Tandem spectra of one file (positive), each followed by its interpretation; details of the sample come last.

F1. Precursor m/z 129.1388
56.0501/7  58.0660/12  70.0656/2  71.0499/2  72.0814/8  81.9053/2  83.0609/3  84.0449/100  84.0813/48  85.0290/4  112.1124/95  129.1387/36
C7H17N2+; most likely C7H16N2 as [M+H]+. No structure assigned. Confidence 0.90. CE 27.5.
Fragment ions: 56.0501 = C3H6N+; 58.0660 = C3H8N+; 72.0814 = C4H10N+; 84.0813 = C5H10N+; 112.1124 = C7H14N+; 129.1387 = C7H17N2+ (precursor)
Ranked candidates for C7H16N2 [M+H]+: 3-pyrrolidin-1-ylpropan-1-amine, NCCCN1CCCC1 (0.28); 3-(butylideneamino)propan-1-amine, CCCC=NCCCN (0.04); not listed (0.68)

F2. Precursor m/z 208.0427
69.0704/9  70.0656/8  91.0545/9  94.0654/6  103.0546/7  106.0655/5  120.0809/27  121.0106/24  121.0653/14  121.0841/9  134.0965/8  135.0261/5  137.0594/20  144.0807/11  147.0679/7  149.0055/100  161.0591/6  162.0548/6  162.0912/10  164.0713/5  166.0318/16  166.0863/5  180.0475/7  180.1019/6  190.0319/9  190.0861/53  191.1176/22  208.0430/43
C10H10NO2S+; most likely C10H9NO2S as [M+H]+. No structure assigned. Confidence 0.79. CE 27.5.
Fragment ions: 91.0545 = C7H7+; 94.0654 = C6H8N+; 103.0546 = C8H7+; 106.0655 = C7H8N+; 120.0809 = C8H10N+; 121.0106 = C7H5S+; 121.0653 = C8H9O+; 135.0261 = C8H7S+; 137.0594 = C8H9O2+; 144.0807 = C10H10N+; 149.0055 = C8H5OS+; 162.0548 = C9H8NO2+; 164.0713 = C9H10NO2+; 166.0318 = C8H8NOS+; 180.0475 = C9H10NOS+; 190.0319 = C10H8NOS+; 208.0430 = C10H10NO2S+ (precursor)
Ranked candidates for C10H9NO2S [M+H]+: 3-hydroxyimino-6-methylthiochromen-4-one, Cc1ccc2c(c1)C(=O)C(=NO)CS2 (0.04); 4-hydroxyimino-1H-2-benzothiepin-5-one, O=C1C(=NO)CSCc2ccccc21 (0.04); CC(=O)NC1C=CC(=O)c2sccc21 (in silico) (0.04); not listed (0.88)

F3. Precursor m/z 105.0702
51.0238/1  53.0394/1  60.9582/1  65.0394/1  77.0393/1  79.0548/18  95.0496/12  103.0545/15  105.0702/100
Composition C8H9+; not identified further. CE 27.5.

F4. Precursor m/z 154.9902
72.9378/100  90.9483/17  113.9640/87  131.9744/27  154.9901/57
Reads as inorganic or metal-containing ion. Confidence 0.80. CE 27.5.

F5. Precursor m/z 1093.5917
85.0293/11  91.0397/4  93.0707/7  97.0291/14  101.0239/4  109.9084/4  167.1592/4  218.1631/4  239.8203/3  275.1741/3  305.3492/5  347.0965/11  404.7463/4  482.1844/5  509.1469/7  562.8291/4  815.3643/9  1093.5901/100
By mass alone: 101.0239 C4H5O3+, 97.0291 C5H5O2+. CE 27.5.

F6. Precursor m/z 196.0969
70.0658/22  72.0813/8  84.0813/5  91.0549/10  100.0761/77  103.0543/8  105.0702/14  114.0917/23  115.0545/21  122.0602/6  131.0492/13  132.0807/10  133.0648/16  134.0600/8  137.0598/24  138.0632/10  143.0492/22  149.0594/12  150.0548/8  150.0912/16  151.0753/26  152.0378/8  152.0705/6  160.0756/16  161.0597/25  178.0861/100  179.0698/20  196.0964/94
C10H14NO3+; most likely C10H13NO3 as [M+H]+. No structure assigned. Confidence 0.72. CE 27.5.
Fragment ions: 70.0658 = C4H8N+; 72.0813 = C4H10N+; 84.0813 = C5H10N+; 91.0549 = C7H7+; 100.0761 = C5H10NO+; 103.0543 = C8H7+; 105.0702 = C8H9+; 114.0917 = C6H12NO+; 115.0545 = C9H7+; 122.0602 = C7H8NO+; 131.0492 = C9H7O+; 132.0807 = C9H10N+; 133.0648 = C9H9O+; 134.0600 = C8H8NO+; 137.0598 = C8H9O2+; 143.0492 = C10H7O+; 149.0594 = C9H9O2+; 150.0548 = C8H8NO2+; 150.0912 = C9H12NO+; 151.0753 = C9H11O2+; 152.0705 = C8H10NO2+; 160.0756 = C10H10NO+; 161.0597 = C10H9O2+; 178.0861 = C10H12NO2+; 179.0698 = C10H11O3+; 196.0964 = C10H14NO3+ (precursor)
Ranked candidates for C10H13NO3 [M+H]+: 1-methyl-1,2,3,4-tetrahydroisoquinoline-4,6,7-triol, CC1NCC(O)c2cc(O)c(O)cc21 (0.19); N-Acetyldopamine, CC(=O)NCCc1ccc(O)c(O)c1 (0.05); not listed (0.76)

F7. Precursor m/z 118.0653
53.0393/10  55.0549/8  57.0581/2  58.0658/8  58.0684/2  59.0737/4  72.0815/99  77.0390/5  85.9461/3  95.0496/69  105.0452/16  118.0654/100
Composition C8H8N+; not identified further. Some main peaks are unassigned, so the spectrum may be mixed. CE 27.5.

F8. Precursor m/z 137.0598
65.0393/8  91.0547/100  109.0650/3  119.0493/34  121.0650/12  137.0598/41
Tentatively Phenylacetic acid, O=C(O)Cc1ccccc1 (C8H8O2, [M+H]+). Confidence 0.68. CE 27.5.
Fragment ions: 65.0393 = C5H5+; 91.0547 = C7H7+; 119.0493 = C8H7O+; 137.0598 = C8H9O2+ (precursor)
Ranked candidates for C8H8O2 [M+H]+: Phenylacetic acid, O=C(O)Cc1ccccc1 (0.68); 2'-Hydroxyacetophenone, CC(=O)c1ccccc1O (0.05); 3,4-Dihydroxystyrene, C=Cc1ccc(O)c(O)c1 (0.04); not listed (0.23)

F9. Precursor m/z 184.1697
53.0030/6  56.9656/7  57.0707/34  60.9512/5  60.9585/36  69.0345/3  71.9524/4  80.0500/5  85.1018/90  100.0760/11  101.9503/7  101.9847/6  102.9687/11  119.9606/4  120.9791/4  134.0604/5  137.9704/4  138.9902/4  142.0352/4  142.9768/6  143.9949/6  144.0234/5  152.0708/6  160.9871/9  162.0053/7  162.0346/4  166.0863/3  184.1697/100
Tentative composition C11H22NO+. Confidence 0.81. CE 27.5.
Fragment ions: 53.0030 = C3HO+; 57.0707 = C4H9+; 80.0500 = C5H6N+; 85.1018 = C6H13+; 100.0760 = C5H10NO+; 184.1697 = C11H22NO+ (precursor)

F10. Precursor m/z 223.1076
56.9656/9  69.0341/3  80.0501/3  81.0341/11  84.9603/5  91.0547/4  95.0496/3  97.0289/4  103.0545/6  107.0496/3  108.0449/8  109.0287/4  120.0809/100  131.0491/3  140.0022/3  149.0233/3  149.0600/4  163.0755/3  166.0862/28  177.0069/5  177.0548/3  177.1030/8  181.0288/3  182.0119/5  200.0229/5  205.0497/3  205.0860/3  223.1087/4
Tentatively Glycyl-phenylalanine, NCC(=O)NC(Cc1ccccc1)C(=O)O or a related isomer (C11H14N2O3, [M+H]+). Class: Carboxylic acids and derivatives. Confidence 0.56. CE 27.5.
Fragment ions: 81.0341 = C5H5O+; 97.0289 = C5H5O2+; 103.0545 = C8H7+; 108.0449 = C6H6NO+; 109.0287 = C6H5O2+; 120.0809 = C8H10N+; 166.0862 = C9H12NO2+; 177.1030 = C10H13N2O+; 223.1087 = C11H15N2O3+ (precursor)
Ranked candidates for C11H14N2O3 [M+H]+: Glycyl-phenylalanine, NCC(=O)NC(Cc1ccccc1)C(=O)O (0.35); not listed (0.65)

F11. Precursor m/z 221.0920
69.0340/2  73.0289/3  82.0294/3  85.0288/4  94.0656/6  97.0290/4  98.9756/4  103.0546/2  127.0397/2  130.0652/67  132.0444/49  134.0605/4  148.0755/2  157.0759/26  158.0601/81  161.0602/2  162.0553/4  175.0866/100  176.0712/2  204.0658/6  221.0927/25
Tentatively Oxindolylalanine, NC(CC1C(=O)Nc2ccccc21)C(=O)O (C11H12N2O3, [M+H]+). Confidence 0.63. CE 27.5.
Fragment ions: 94.0656 = C6H8N+; 130.0652 = C9H8N+; 132.0444 = C8H6NO+; 134.0605 = C8H8NO+; 157.0759 = C10H9N2+; 158.0601 = C10H8NO+; 162.0553 = C9H8NO2+; 175.0866 = C10H11N2O+; 204.0658 = C11H10NO3+; 221.0927 = C11H13N2O3+ (precursor)
Ranked candidates for C11H12N2O3 [M+H]+: Oxindolylalanine, NC(CC1C(=O)Nc2ccccc21)C(=O)O (0.63); O=C(O)C1CC2c3ccccc3NOC2N1 (0.04); 2-(3-amino-2-oxo-3,4-dihydro-1H-quinolin-4-yl)acetic acid, NC1C(=O)Nc2ccccc2C1CC(=O)O (0.04); O=C(O)C1CC2(O)c3ccccc3NC2N1 (0.03); not listed (0.26)

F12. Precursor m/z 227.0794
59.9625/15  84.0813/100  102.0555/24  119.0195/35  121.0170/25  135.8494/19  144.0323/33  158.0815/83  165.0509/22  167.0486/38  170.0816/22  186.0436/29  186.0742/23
By mass alone: 170.0816 C8H12NO3+, 158.0815 C7H12NO3+, 102.0555 C4H8NO2+, 84.0813 C5H10N+. Commonly read as 84.0813 (lysine or pipecolate immonium), though other structures fit. CE 27.5.

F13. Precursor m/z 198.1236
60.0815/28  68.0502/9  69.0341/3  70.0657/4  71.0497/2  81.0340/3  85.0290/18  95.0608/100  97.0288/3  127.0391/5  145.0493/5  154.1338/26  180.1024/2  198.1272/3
Tentatively Hercynine, C[N+](C)(C)C(Cc1cnc[nH]1)C(=O)[O-] (C9H15N3O2, [M+H]+). Class: Carboxylic acids and derivatives. Confidence 0.69. CE 27.5.
Fragment ions: 60.0815 = C3H10N+; 68.0502 = C4H6N+; 85.0290 = C4H5O2+; 95.0608 = C5H7N2+; 154.1338 = C8H16N3+
Ranked candidates for C9H15N3O2 [M+H]+: Hercynine, C[N+](C)(C)C(Cc1cnc[nH]1)C(=O)[O-] (0.69); not listed (0.31)

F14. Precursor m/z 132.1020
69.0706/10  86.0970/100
Tentatively Isoleucine, CCC(C)C(N)C(=O)O or a related isomer (C6H13NO2, [M+H]+). Confidence 0.53. CE 27.5.
Fragment ions: 69.0706 = C5H9+; 86.0970 = C5H12N+
Ranked candidates for C6H13NO2 [M+H]+: Isoleucine, CCC(C)C(N)C(=O)O (0.53); Leucine, CC(C)CC(N)C(=O)O (0.09); Norleucine, CCCCC(N)C(=O)O (0.03); not listed (0.35)

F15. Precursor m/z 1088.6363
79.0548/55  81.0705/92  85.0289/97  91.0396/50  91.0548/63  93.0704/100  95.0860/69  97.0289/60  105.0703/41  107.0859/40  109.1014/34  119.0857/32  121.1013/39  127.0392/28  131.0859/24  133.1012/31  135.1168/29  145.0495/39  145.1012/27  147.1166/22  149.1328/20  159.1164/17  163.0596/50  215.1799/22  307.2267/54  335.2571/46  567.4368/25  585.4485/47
By mass alone: 149.1328 C11H17+, 145.1012 C11H13+, 135.1168 C10H15+, 133.1012 C10H13+, 131.0859 C10H11+, 127.0392 C6H7O3+, 121.1013 C9H13+, 119.0857 C9H11+, 109.1014 C8H13+, 107.0859 C8H11+, 105.0703 C8H9+, 97.0289 C5H5O2+, 95.0860 C7H11+, 93.0704 C7H9+, 91.0548 C7H7+, 91.0396 C3H7O3+, 85.0289 C4H5O2+, 81.0705 C6H9+, 79.0548 C6H7+. Commonly read as 91.0548 (benzyl or tropylium), though other structures fit. CE 27.5.

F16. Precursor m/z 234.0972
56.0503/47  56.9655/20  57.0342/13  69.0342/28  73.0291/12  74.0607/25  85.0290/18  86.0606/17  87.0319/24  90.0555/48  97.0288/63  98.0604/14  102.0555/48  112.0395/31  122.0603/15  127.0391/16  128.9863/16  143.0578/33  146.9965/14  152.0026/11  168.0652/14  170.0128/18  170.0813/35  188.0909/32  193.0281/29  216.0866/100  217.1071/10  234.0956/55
Mass differences fit H2O to 216.0866, CH2O2 + H2O to 170.0813, C5H8O4 to 102.0555. By mass alone: 170.0813 C8H12NO3+, 127.0391 C6H7O3+, 112.0395 C5H6NO2+, 102.0555 C4H8NO2+, 98.0604 C5H8NO+, 97.0288 C5H5O2+, 90.0555 C3H8NO2+, 86.0606 C4H8NO+, 85.0290 C4H5O2+, 74.0607 C3H8NO+, 73.0291 C3H5O2+. CE 27.5.

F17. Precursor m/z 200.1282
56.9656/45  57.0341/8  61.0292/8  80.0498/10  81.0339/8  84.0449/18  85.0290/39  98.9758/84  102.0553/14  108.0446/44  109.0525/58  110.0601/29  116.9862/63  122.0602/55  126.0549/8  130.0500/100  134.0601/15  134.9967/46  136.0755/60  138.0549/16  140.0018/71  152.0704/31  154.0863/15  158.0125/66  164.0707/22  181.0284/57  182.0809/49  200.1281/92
C10H18NO3+; most likely C10H17NO3 as [M+H]+. No structure assigned. CE 27.5.

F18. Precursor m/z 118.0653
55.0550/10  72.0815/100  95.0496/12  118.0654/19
Tentative composition C8H8N+. Some main peaks are unassigned, so the spectrum may be mixed. CE 27.5.

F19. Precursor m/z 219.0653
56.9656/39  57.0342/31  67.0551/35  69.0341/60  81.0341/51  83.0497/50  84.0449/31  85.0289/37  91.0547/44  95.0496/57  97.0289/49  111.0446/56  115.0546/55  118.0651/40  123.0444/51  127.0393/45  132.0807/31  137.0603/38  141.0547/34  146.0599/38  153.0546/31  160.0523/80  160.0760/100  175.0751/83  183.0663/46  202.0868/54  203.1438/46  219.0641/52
Mass differences fit CO2 to 175.0751. By mass alone: 153.0546 C8H9O3+, 146.0599 C9H8NO+, 141.0547 C7H9O3+, 137.0603 C8H9O2+, 127.0393 C6H7O3+, 123.0444 C7H7O2+, 115.0546 C9H7+, 111.0446 C6H7O2+, 97.0289 C5H5O2+, 95.0496 C6H7O+, 91.0547 C7H7+, 85.0289 C4H5O2+, 84.0449 C4H6NO+, 83.0497 C5H7O+, 81.0341 C5H5O+, 69.0341 C4H5O+. Commonly read as 91.0547 (benzyl or tropylium), 84.0449 (glutamate or glutamine fragment), though other structures fit. CE 27.5.

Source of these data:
Source given for the study: Marchantia polymorpha
Instrument: Q Exactive
Study: Reference metabolome of Marchantia polymorpha, several tissues, redundant spectra removed
